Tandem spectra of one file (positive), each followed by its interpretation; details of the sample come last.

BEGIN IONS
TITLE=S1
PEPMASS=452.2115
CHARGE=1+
149.060 6 C9H9O2+
177.055 18 C10H9O3+
195.065 15 C10H11O4+
209.081 100 C11H13O4+
END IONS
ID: Tentatively 7-O-Ethylmorroniside, CCOC1CC2C(C(=O)OC)=COC(OC3OC(CO)C(O)C(O)C3O)C2C(C)O1 or a related isomer (C19H30O11, [M+NH4]+). Likely class: Prenol lipids. Confidence 0.51. Retention time: 2.9 min.
Chance of each structure for C19H30O11 [M+NH4]+: 7-O-Ethylmorroniside, CCOC1CC2C(C(=O)OC)=COC(OC3OC(CO)C(O)C(O)C3O)C2C(C)O1 0.36; Secologanin dimethyl acetal, C=CC1C(OC2OC(CO)C(O)C(O)C2O)OC=C(C(=O)OC)C1CC(OC)OC 0.04; CCOC1CC(C)(O)C2C(OC3OC(CO)C(O)C(O)C3O)OC=C(C(=O)OC)C12 (in silico) 0.04; CCOC1(C)CC(O)C2C(C(=O)OC)=COC(OC3OC(CO)C(O)C(O)C3O)C21 (in silico) 0.03; other 0.53

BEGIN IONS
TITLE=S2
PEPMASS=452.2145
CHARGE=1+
149.060 7 C9H9O2+
177.055 23 C10H9O3+
195.065 21 C10H11O4+
209.081 100 C11H13O4+
END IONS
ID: Tentatively 7-O-Ethylmorroniside, CCOC1CC2C(C(=O)OC)=COC(OC3OC(CO)C(O)C(O)C3O)C2C(C)O1 or a related isomer (C19H30O11, [M+NH4]+). Likely class: Prenol lipids. Confidence 0.51. Retention time: 3.0 min.
Chance of each structure for C19H30O11 [M+NH4]+: 7-O-Ethylmorroniside, CCOC1CC2C(C(=O)OC)=COC(OC3OC(CO)C(O)C(O)C3O)C2C(C)O1 0.36; Secologanin dimethyl acetal, C=CC1C(OC2OC(CO)C(O)C(O)C2O)OC=C(C(=O)OC)C1CC(OC)OC 0.04; CCOC1CC(C)(O)C2C(OC3OC(CO)C(O)C(O)C3O)OC=C(C(=O)OC)C12 (in silico) 0.04; CCOC1(C)CC(O)C2C(C(=O)OC)=COC(OC3OC(CO)C(O)C(O)C3O)C21 (in silico) 0.03; other 0.53

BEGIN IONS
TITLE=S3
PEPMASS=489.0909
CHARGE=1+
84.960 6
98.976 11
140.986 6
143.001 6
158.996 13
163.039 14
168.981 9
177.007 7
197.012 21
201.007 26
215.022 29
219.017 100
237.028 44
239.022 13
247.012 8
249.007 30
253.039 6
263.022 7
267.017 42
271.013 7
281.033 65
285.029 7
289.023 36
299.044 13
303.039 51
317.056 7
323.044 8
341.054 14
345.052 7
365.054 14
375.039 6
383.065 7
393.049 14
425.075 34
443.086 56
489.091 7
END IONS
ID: Reads as metal adduct ion. Confidence 0.58. Retention time: 2.7 min.

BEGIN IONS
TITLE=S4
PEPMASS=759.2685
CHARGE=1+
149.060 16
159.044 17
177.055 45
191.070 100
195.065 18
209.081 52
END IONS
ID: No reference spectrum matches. Candidate ion formulas, none certain: C38H47O14S+ (score 0.42, explains 100%); C34H47O19+ (score 0.20, explains 97%). Retention time: 2.9 min.

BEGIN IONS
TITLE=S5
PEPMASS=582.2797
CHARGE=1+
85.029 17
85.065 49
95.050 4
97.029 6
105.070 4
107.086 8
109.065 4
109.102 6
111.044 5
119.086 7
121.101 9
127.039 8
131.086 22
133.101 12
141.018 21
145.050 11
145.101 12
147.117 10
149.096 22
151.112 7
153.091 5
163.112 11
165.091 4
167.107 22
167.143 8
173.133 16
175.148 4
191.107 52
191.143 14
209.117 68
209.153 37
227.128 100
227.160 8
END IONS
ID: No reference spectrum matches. Formula: undetermined. By mass alone: 173.133 C13H17+, 167.143 C11H19O+, 163.112 C11H15O+, 151.112 C10H15O+, 149.096 C10H13O+, 147.117 C11H15+, 145.101 C11H13+, 145.050 C6H9O4+, 133.101 C10H13+, 131.086 C10H11+, 127.039 C6H7O3+, 121.101 C9H13+, 119.086 C9H11+, 111.044 C6H7O2+, 109.102 C8H13+, 107.086 C8H11+, 97.029 C5H5O2+, 85.065 C5H9O+, 85.029 C4H5O2+. Retention time: 3.1 min.

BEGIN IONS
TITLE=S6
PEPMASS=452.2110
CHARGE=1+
149.060 6 C9H9O2+
177.055 17 C10H9O3+
195.065 14 C10H11O4+
209.081 100 C11H13O4+
227.091 4 C11H15O5+
END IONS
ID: Tentatively 7-O-Ethylmorroniside, CCOC1CC2C(C(=O)OC)=COC(OC3OC(CO)C(O)C(O)C3O)C2C(C)O1 or a related isomer (C19H30O11, [M+NH4]+). Likely class: Prenol lipids. Confidence 0.51. Retention time: 2.8 min.
Chance of each structure for C19H30O11 [M+NH4]+: 7-O-Ethylmorroniside, CCOC1CC2C(C(=O)OC)=COC(OC3OC(CO)C(O)C(O)C3O)C2C(C)O1 0.36; Secologanin dimethyl acetal, C=CC1C(OC2OC(CO)C(O)C(O)C2O)OC=C(C(=O)OC)C1CC(OC)OC 0.04; CCOC1CC(C)(O)C2C(OC3OC(CO)C(O)C(O)C3O)OC=C(C(=O)OC)C12 (in silico) 0.04; CCOC1(C)CC(O)C2C(C(=O)OC)=COC(OC3OC(CO)C(O)C(O)C3O)C21 (in silico) 0.03; other 0.53

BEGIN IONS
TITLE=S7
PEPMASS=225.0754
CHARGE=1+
91.055 4 C7H7+
109.065 20 C7H9O+
119.049 5 C8H7O+
121.065 9 C8H9O+
123.044 6 C7H7O2+
137.059 27 C8H9O2+ (loss of C3H4O3)
147.044 12 C9H7O2+ (loss of C2H6O3)
165.054 71 C9H9O3+ (loss of C2H4O2)
175.039 10 C10H7O3+ (loss of CH6O2)
179.070 5 C10H11O3+ (loss of CH2O2)
193.049 100 C10H9O4+ (loss of CH4O)
207.065 36 C11H11O4+ (loss of H2O)
225.075 6 C11H13O5+ precursor
END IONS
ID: Likely formula C11H12O5 ([M+H]+, ion C11H13O5+). Confidence 0.86. Retention time: 2.7 min.
Chance of each structure for C11H12O5 [M+H]+: COC1OC(=O)c2c(O)c(C)c(O)c(C)c21 (in silico) 0.07; COC(=O)C1=COC2OCC34OC3CC1C24 0.06; COC(=O)c1c(C)cc(=O)c(O)c(O)c1C 0.04; other 0.83

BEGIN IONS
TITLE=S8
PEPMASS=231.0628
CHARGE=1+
199.037 100 C10H8NaO3+ (loss of CH4O)
203.068 15 C10H12NaO3+ (loss of CO)
213.052 34 C11H10NaO3+ (loss of H2O)
213.127 8
231.063 77 C11H12NaO4+ precursor
END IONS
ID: Ion formula probably C11H12NaO4+. Confidence 0.67. Retention time: 3.3 min.

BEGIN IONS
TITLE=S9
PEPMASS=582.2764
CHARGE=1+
85.029 23 C4H5O2+
97.029 8 C5H5O2+
105.070 5 C8H9+
107.086 25 C8H11+
121.101 5 C9H13+
127.039 11 C6H7O3+
131.086 10 C10H11+
133.101 86 C10H13+
141.018 26 C6H5O4+
145.050 18 C6H9O4+
147.117 5 C11H15+
149.133 7 C11H17+
159.029 4 C6H7O5+
173.132 57 C13H17+
191.143 100 C13H19O+
227.163 4
END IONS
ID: Likely formula C25H40O14 ([M+NH4]+, ion C25H44NO14+). Confidence 0.80. Retention time: 3.1 min.

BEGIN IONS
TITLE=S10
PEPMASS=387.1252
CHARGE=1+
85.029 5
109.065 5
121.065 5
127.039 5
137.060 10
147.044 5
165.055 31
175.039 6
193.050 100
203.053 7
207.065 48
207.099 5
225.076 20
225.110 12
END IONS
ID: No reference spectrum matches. Candidate ion formulas, none certain: C15H24NaO10+ (score 0.23, explains 97%). By mass alone: 109.065 C7H9O+, 85.029 C4H5O2+. Retention time: 2.7 min.

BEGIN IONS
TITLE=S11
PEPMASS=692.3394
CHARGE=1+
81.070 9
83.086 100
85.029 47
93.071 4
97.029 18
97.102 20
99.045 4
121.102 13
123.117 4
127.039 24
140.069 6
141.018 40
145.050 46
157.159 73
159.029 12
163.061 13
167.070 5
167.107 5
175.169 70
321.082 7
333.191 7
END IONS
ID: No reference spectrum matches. Candidate ion formulas, none certain: C32H55NO13P+ (score 0.16, explains 95%). By mass alone: 163.061 C6H11O5+, 159.029 C6H7O5+, 157.159 C10H21O+, 145.050 C6H9O4+, 141.018 C6H5O4+, 127.039 C6H7O3+, 121.102 C9H13+, 97.102 C7H13+, 97.029 C5H5O2+, 85.029 C4H5O2+, 83.086 C6H11+, 81.070 C6H9+. Retention time: 3.4 min.

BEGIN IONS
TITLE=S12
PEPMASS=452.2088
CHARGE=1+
149.060 6 C9H9O2+
177.055 17 C10H9O3+
195.065 14 C10H11O4+
209.081 100 C11H13O4+
END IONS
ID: Ion formula probably C17H35NNaO11+. Another ion of the same compound would help confirm this. Confidence 0.57. Retention time: 2.9 min.

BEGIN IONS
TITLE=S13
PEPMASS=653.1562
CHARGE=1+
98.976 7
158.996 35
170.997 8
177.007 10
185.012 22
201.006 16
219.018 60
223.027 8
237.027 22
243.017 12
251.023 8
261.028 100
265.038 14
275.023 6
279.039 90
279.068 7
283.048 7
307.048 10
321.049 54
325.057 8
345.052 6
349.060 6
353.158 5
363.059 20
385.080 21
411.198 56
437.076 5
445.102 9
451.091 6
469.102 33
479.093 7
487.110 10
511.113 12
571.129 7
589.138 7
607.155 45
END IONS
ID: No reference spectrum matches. Candidate ion formulas, none certain: C29H34ClN2O11S+ (score 0.09, explains 94%). Retention time: 2.8 min.

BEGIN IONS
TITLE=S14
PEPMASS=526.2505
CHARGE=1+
81.071 12 C6H9+
85.029 6 C4H5O2+
93.070 9 C7H9+
95.086 8 C7H11+
107.086 6 C8H11+
121.101 100 C9H13+
123.117 27 C9H15+
125.060 4 C7H9O2+
139.112 13 C9H15O+
140.068 17
149.096 15 C10H13O+
167.107 58 C10H15O2+
311.149 4
END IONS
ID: Tentatively CC(=CCOC1OC(CO)C(O)C(O)C1O)CCC=C(C)C(=O)OC1OC(CO)C(O)C(O)C1O or a related isomer (C22H36O13, [M+NH4]+). Confidence 0.51. Retention time: 3.0 min.
Chance of each structure for C22H36O13 [M+NH4]+: CC(=CCOC1OC(CO)C(O)C(O)C1O)CCC=C(C)C(=O)OC1OC(CO)C(O)C(O)C1O 0.20; 6-O-Oleuropeoylsucrose, CC(C)(O)C1CC=C(C(=O)OCC2OC(OC3(CO)OC(CO)C(O)C3O)C(O)C(O)C2O)CC1 0.03; other 0.77

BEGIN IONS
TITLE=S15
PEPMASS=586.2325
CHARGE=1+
149.060 7 C9H9O2+
177.055 22 C10H9O3+
191.070 10 C11H11O3+
195.065 15 C10H11O4+
209.081 100 C11H13O4+
END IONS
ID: Likely formula C23H36O16 ([M+NH4]+, ion C23H40NO16+). Likely class: Prenol lipids. This scan alone may not settle the call. Confidence 0.82. Retention time: 2.8 min.
Chance of each structure for C23H36O16 [M+NH4]+: COC(=O)C1=COC(OC2OC(COC3OC(CO)C(O)C(O)C3O)C(O)C(O)C2O)C2C(C)(O)CCC12O 0.09; COC(=O)C1=COC(OC2OC(COC3OC(CO)C(O)C(O)C3O)C(O)C(O)C2O)C2C(C)C(O)CC12O 0.05; other 0.86

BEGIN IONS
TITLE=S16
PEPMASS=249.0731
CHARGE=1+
199.037 53
203.068 9 C10H12NaO3+ (loss of CH2O2)
213.052 10
231.063 100 C11H12NaO4+ (loss of H2O)
249.073 17 C11H14NaO5+ precursor
END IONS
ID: [M+Na]+ of C11H14O5; best candidate, uncertain: Genipin, COC(=O)C1=COC(O)C2C(CO)=CCC12. Likely class: Prenol lipids. Confidence 0.58. Retention time: 3.3 min.
Chance of each structure for C11H14O5 [M+Na]+: Genipin, COC(=O)C1=COC(O)C2C(CO)=CCC12 0.58; COC(=O)C1=C2CCC(C)=C2C(O)OC1O 0.07; other 0.35

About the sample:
Sample origin: Stachytarpheta cayennensis
MS platform: Q Exactive
Sample: method: C18 reverse phase, positive mode, Q Exactive; material: plant; extract: methanol-water (4:1); latitude and longitude as deposited: 21.63 N, 158.05 W
Title: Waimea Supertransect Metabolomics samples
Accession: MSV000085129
